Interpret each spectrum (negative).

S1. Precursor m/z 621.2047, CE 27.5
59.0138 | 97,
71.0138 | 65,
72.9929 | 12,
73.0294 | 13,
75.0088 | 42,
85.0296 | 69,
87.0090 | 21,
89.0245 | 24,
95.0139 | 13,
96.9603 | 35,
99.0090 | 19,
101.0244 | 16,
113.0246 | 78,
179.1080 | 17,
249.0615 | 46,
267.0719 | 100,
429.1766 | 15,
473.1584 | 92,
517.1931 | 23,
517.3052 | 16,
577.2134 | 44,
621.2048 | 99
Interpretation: Fragments with one fitting formula: 113.0246 C5H5O3-, 101.0244 C4H5O3-, 99.0090 C4H3O3-, 95.0139 C5H3O2-, 89.0245 C3H5O3-, 87.0090 C3H3O3-, 85.0296 C4H5O2-, 75.0088 C2H3O3-, 73.0294 C3H5O2-, 72.9929 C2HO3-, 71.0138 C3H3O2-, 59.0138 C2H3O2-. Commonly read as 113.0246 (hexuronic acid or hexose fragment), 89.0245 (lactate), though other structures fit.

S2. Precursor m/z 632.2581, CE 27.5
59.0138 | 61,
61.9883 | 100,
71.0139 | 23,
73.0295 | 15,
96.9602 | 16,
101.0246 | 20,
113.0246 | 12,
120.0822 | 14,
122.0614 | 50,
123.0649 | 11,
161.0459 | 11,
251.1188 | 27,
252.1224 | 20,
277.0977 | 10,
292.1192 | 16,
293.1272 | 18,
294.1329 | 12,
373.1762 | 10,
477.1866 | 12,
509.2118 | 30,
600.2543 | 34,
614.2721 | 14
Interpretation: Fragments with one fitting formula: 161.0459 C6H9O5-, 122.0614 C7H8NO-, 120.0822 C8H10N-, 113.0246 C5H5O3-, 101.0246 C4H5O3-, 73.0295 C3H5O2-, 71.0139 C3H3O2-, 59.0138 C2H3O2-.

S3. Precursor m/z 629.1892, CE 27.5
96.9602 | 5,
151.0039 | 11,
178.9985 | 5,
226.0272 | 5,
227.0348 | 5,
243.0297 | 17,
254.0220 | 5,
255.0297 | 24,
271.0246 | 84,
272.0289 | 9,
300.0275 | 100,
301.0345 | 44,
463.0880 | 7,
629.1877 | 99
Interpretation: Tentatively Cypellogin A, CC(C)(O)C1CC=C(C(=O)OCC2OC(Oc3c(-c4ccc(O)c(O)c4)oc4cc(O)cc(O)c4c3=O)C(O)C(O)C2O)CC1 or a related isomer (C31H34O14, [M-H]-). Class: Flavonoids.
Peaks: 227.0348 = C13H7O4-; 243.0297 = C13H7O5-; 300.0275 = C15H8O7-•; 301.0345 = C15H9O7-; 463.0880 = C21H19O12-; 629.1877 = C31H33O14- (precursor)
Ranked candidates for C31H34O14 [M-H]-: 0.64 Cypellogin A, CC(C)(O)C1CC=C(C(=O)OCC2OC(Oc3c(-c4ccc(O)c(O)c4)oc4cc(O)cc(O)c4c3=O)C(O)C(O)C2O)CC1; 0.36 other

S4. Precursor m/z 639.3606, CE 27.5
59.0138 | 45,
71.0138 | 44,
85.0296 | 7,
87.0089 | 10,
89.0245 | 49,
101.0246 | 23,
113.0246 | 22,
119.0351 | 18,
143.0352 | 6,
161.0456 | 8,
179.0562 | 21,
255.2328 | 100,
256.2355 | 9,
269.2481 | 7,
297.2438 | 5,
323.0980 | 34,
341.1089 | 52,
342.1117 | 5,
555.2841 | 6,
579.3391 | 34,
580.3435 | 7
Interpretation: Ion C30H55O14-, likely [M+CH3COO]- of C28H52O12; structure open.
Peaks: 59.0138 = C2H3O2-; 71.0138 = C3H3O2-; 85.0296 = C4H5O2-; 87.0089 = C3H3O3-; 89.0245 = C3H5O3-; 101.0246 = C4H5O3-; 113.0246 = C5H5O3-; 119.0351 = C4H7O4-; 143.0352 = C6H7O4-; 161.0456 = C6H9O5-; 179.0562 = C6H11O6-; 255.2328 = C16H31O2-; 269.2481 = C17H33O2-; 297.2438 = C18H33O3-; 323.0980 = C12H19O10-; 341.1089 = C12H21O11-; 579.3391 = C28H51O12-
Ranked candidates for C28H52O12 [M+CH3COO]-: 0.06 alpha,alpha'-Trehalose 6-palmitate, CCCCCCCCCCCCCCCC(=O)OCC1OC(OC2OC(CO)C(O)C(O)C2O)C(O)C(O)C1O; 0.05 CCCCCCCCCCCCCCCC(=O)OC1C(CO)OC(OC2(CO)OC(CO)C(O)C2O)C(O)C1O; 0.89 other

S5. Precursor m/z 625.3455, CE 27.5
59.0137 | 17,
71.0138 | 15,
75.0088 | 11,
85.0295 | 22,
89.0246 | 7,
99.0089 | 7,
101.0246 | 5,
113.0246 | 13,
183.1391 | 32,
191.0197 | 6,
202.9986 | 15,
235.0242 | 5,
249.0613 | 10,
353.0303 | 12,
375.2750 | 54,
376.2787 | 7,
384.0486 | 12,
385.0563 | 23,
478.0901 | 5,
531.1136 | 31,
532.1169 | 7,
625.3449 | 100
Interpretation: Fragments with one fitting formula: 113.0246 C5H5O3-, 101.0246 C4H5O3-, 99.0089 C4H3O3-, 89.0246 C3H5O3-, 85.0295 C4H5O2-, 75.0088 C2H3O3-, 71.0138 C3H3O2-, 59.0137 C2H3O2-. Commonly read as 113.0246 (hexuronic acid or hexose fragment), though other structures fit.

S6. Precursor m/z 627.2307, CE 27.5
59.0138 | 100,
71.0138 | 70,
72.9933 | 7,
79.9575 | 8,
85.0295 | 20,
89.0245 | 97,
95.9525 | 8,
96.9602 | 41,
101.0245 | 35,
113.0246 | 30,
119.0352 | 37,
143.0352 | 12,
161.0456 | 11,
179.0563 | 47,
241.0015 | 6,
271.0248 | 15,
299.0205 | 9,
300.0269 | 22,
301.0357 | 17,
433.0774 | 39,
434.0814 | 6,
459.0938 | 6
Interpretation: Ion C29H39O15-, likely [M+HCOO]- of C28H38O13; structure open.
Peaks: 59.0138 = C2H3O2-; 71.0138 = C3H3O2-; 72.9933 = C2HO3-; 85.0295 = C4H5O2-; 89.0245 = C3H5O3-; 101.0245 = C4H5O3-; 113.0246 = C5H5O3-; 119.0352 = C4H7O4-; 143.0352 = C6H7O4-; 161.0456 = C6H9O5-; 179.0563 = C6H11O6-; 300.0269 = C15H8O7-•; 301.0357 = C15H9O7-
Ranked candidates for C28H38O13 [M+HCOO]-: 0.10 COc1cc(C(OC2OC(CO)C(O)C(O)C2O)C(C)Oc2c(OC)cc(C=CCO)cc2OC)cc(OC)c1O (in silico); 0.90 other

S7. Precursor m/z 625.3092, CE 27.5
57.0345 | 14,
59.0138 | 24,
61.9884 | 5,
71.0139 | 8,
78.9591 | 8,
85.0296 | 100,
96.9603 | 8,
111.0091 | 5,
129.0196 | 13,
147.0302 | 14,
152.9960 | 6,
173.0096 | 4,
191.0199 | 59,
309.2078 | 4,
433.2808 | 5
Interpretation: Formula candidates: C27H50N2O12P-, score 0.11. Fragments with one fitting formula: 147.0302 C5H7O5-, 129.0196 C5H5O4-, 85.0296 C4H5O2-, 71.0139 C3H3O2-, 59.0138 C2H3O2-, 57.0345 C3H5O-.

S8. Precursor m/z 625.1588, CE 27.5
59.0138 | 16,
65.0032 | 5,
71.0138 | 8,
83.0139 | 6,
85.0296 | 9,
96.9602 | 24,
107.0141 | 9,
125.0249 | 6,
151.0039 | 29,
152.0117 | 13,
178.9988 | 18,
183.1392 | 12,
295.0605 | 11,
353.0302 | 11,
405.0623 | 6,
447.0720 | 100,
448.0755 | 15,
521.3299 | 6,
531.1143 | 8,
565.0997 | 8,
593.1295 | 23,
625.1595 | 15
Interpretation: Fragments with one fitting formula: 125.0249 C6H5O3-, 85.0296 C4H5O2-, 83.0139 C4H3O2-, 71.0138 C3H3O2-, 59.0138 C2H3O2-.

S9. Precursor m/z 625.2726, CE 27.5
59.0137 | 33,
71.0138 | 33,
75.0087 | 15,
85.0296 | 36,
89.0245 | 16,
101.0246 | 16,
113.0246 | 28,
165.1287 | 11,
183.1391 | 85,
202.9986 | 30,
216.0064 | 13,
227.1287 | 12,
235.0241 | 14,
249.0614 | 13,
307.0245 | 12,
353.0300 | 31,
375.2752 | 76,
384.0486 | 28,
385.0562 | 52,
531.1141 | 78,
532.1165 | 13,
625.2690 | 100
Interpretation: Fragments with one fitting formula: 165.1287 C11H17O-, 113.0246 C5H5O3-, 101.0246 C4H5O3-, 89.0245 C3H5O3-, 85.0296 C4H5O2-, 75.0087 C2H3O3-, 71.0138 C3H3O2-, 59.0137 C2H3O2-. Commonly read as 113.0246 (hexuronic acid or hexose fragment), 89.0245 (lactate), though other structures fit.

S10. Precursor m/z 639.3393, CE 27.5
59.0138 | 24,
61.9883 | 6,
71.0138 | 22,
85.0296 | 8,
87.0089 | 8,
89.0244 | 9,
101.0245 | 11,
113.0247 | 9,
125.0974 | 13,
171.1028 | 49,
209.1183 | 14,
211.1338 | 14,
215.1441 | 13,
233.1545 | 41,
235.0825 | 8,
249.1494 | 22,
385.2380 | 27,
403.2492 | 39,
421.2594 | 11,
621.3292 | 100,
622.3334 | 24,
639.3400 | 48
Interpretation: Ion formula probably C33H51O12-.
Peaks: 59.0138 = C2H3O2-; 71.0138 = C3H3O2-; 85.0296 = C4H5O2-; 87.0089 = C3H3O3-; 89.0244 = C3H5O3-; 101.0245 = C4H5O3-; 113.0247 = C5H5O3-; 125.0974 = C8H13O-; 171.1028 = C9H15O3-; 209.1183 = C12H17O3-; 211.1338 = C12H19O3-; 215.1441 = C15H19O-; 233.1545 = C15H21O2-; 235.0825 = C9H15O7-; 249.1494 = C15H21O3-; 385.2380 = C24H33O4-; 403.2492 = C24H35O5-; 421.2594 = C24H37O6-; 621.3292 = C33H49O11-; 639.3400 = C33H51O12- (precursor)

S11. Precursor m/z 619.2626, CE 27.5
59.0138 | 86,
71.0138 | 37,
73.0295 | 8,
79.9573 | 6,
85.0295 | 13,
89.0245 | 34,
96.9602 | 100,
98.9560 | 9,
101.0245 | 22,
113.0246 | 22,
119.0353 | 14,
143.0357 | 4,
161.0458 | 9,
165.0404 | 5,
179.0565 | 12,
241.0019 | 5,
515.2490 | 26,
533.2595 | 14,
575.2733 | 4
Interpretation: Ion C28H43O15-, likely [M-H]- of C28H44O15; structure open.
Peaks: 59.0138 = C2H3O2-; 71.0138 = C3H3O2-; 73.0295 = C3H5O2-; 85.0295 = C4H5O2-; 89.0245 = C3H5O3-; 101.0245 = C4H5O3-; 113.0246 = C5H5O3-; 119.0353 = C4H7O4-; 143.0357 = C6H7O4-; 161.0458 = C6H9O5-; 165.0404 = C5H9O6-; 179.0565 = C6H11O6-; 515.2490 = C25H39O11-; 533.2595 = C25H41O12-; 575.2733 = C27H43O13-

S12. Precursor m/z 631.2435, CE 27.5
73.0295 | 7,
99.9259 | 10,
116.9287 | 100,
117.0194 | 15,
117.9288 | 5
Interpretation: Fragments with one fitting formula: 117.0194 C4H5O4-, 73.0295 C3H5O2-.

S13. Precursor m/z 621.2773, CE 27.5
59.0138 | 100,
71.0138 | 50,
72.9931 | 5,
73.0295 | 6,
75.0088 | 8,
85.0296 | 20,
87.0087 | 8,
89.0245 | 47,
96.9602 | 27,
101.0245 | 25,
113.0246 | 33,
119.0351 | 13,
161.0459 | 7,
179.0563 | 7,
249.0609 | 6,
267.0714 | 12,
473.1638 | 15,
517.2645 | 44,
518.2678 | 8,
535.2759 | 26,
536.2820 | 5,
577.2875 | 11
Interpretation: Ion C28H45O15-, likely [M-H]- of C28H46O15; structure open.
Peaks: 59.0138 = C2H3O2-; 71.0138 = C3H3O2-; 72.9931 = C2HO3-; 73.0295 = C3H5O2-; 75.0088 = C2H3O3-; 85.0296 = C4H5O2-; 87.0087 = C3H3O3-; 89.0245 = C3H5O3-; 101.0245 = C4H5O3-; 113.0246 = C5H5O3-; 119.0351 = C4H7O4-; 161.0459 = C6H9O5-; 179.0563 = C6H11O6-; 249.0609 = C9H13O8-; 267.0714 = C9H15O9-; 517.2645 = C25H41O11-; 535.2759 = C25H43O12-; 577.2875 = C27H45O13-

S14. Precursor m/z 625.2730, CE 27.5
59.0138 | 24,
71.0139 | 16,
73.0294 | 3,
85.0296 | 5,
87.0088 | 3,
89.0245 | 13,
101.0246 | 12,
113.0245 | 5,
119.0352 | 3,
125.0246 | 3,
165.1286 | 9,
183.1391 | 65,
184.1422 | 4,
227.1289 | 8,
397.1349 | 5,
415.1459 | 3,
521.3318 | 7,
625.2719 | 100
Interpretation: Ion formula probably C27H45O16-.
Peaks: 59.0138 = C2H3O2-; 71.0139 = C3H3O2-; 73.0294 = C3H5O2-; 85.0296 = C4H5O2-; 87.0088 = C3H3O3-; 89.0245 = C3H5O3-; 101.0246 = C4H5O3-; 113.0245 = C5H5O3-; 119.0352 = C4H7O4-; 125.0246 = C6H5O3-; 165.1286 = C11H17O-; 183.1391 = C11H19O2-; 227.1289 = C12H19O4-; 397.1349 = C15H25O12-; 415.1459 = C15H27O13-; 625.2719 = C27H45O16- (precursor)

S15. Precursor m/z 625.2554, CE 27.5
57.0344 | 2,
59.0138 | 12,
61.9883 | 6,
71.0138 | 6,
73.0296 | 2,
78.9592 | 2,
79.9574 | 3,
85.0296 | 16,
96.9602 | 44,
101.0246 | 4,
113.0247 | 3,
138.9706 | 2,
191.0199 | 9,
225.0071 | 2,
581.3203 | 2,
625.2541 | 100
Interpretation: Fragments with one fitting formula: 113.0247 C5H5O3-, 101.0246 C4H5O3-, 85.0296 C4H5O2-, 73.0296 C3H5O2-, 71.0138 C3H3O2-, 59.0138 C2H3O2-.

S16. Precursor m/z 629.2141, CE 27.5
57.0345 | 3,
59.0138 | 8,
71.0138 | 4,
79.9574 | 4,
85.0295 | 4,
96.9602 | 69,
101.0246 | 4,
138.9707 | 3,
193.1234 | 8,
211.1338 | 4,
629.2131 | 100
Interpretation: Fragments with one fitting formula: 101.0246 C4H5O3-, 85.0295 C4H5O2-, 71.0138 C3H3O2-, 59.0138 C2H3O2-.

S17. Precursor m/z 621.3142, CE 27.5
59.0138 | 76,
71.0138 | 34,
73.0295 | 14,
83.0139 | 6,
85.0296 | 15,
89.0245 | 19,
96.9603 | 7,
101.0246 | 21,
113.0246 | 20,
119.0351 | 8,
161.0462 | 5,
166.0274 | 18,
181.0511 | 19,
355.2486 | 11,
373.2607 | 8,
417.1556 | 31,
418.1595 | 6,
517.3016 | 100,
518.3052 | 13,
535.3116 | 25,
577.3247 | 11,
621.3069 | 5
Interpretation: Formula candidates: C30H45N4O10-, score 0.09. Losses from the precursor: CO2 to 577.3247. Fragments with one fitting formula: 119.0351 C4H7O4-, 113.0246 C5H5O3-, 101.0246 C4H5O3-, 89.0245 C3H5O3-, 85.0296 C4H5O2-, 83.0139 C4H3O2-, 73.0295 C3H5O2-, 71.0138 C3H3O2-, 59.0138 C2H3O2-. Commonly read as 113.0246 (hexuronic acid or hexose fragment), 89.0245 (lactate), though other structures fit.

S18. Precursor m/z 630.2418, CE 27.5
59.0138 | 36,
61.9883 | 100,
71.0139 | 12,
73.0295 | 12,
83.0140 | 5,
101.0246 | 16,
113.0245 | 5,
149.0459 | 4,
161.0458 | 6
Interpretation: Formula candidates: C28H40NO15-, score 0.23; C27H41N3O12P-, score 0.13; C25H44NO15S-, score 0.08. Fragments with one fitting formula: 161.0458 C6H9O5-, 113.0245 C5H5O3-, 101.0246 C4H5O3-, 73.0295 C3H5O2-, 71.0139 C3H3O2-, 59.0138 C2H3O2-.

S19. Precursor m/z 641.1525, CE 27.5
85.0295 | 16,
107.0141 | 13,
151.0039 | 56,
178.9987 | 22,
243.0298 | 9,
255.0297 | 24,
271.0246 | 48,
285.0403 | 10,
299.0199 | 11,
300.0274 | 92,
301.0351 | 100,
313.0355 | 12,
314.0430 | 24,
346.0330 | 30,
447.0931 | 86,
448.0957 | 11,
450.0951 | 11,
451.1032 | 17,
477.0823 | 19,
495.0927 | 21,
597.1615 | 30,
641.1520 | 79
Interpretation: Formula candidates: C31H29O15-, score 0.33. Fragments with one fitting formula: 85.0295 C4H5O2-.

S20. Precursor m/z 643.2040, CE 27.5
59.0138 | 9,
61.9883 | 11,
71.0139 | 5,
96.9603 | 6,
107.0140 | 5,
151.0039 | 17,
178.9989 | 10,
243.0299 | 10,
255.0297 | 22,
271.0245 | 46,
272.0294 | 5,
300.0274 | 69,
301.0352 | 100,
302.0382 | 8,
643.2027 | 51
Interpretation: Formula candidates: C33H31N4O10-, score 0.29; C29H39O14S-, score 0.10. Fragments with one fitting formula: 59.0138 C2H3O2-.

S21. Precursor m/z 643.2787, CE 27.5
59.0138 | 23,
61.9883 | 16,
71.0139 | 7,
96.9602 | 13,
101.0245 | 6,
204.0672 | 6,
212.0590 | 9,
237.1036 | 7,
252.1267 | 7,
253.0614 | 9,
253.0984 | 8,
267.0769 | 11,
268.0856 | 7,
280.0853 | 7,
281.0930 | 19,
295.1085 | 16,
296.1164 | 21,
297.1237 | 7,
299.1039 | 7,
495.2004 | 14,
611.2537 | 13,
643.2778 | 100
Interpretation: Formula candidates: C35H39N4O8-, score 0.11. Losses from the precursor: CH4O to 611.2537. Fragments with one fitting formula: 101.0245 C4H5O3-, 71.0139 C3H3O2-, 59.0138 C2H3O2-.

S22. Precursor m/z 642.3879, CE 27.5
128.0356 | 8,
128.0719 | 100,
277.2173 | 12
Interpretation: Fragments with one fitting formula: 128.0719 C6H10NO2-, 128.0356 C5H6NO3-.

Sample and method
Study organism: Pithecellobium dulce
MS platform: Q Exactive
Title: Reference metabolome of Pithecellobium dulce, several tissues, redundant spectra removed
